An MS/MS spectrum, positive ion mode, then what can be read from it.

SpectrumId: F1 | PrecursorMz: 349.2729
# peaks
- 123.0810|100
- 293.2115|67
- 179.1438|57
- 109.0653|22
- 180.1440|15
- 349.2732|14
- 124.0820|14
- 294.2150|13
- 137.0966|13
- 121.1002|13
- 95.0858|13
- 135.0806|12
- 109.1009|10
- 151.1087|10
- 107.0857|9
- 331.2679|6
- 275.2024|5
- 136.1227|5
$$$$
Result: Ion C22H37O3+, likely [M+H]+ of C22H36O3; structure open. A better scan would help confirm this. Retention time: 7.1 min.
Peak formulas, by exact mass: 95.0858: C7H11+; 107.0857: C8H11+; 109.0653: C7H9O+; 109.1009: C8H13+; 121.1002: C9H13+; 123.0810: C8H11O+; 135.0806: C9H11O+; 137.0966: C9H13O+; 179.1438: C12H19O+; 275.2024: C18H27O2+ (C4H10O lost); 293.2115: C18H29O3+ (C4H8 lost); 349.2732: C22H37O3+ precursor
Ranked candidates for C22H36O3 [M+H]+: 12,15-Epoxy-13,14-dimethyleicosa-10,12,14-trienoic acid, CCCCCc1oc(C=CCCCCCCCCC(=O)O)c(C)c1C (45%); 10-(4-octylfuran-3-yl)dec-8-enoic acid, CCCCCCCCc1cocc1CC=CCCCCCCC(=O)O (4%); none of these (51%)

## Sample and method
Organism or sample type: Acropora yongei
Mass spectrometer: maXis
Run details: material: coral tissue extract; method: C18 UPLC, positive ESI, maXis Q-TOF; extract: 70% methanol
Data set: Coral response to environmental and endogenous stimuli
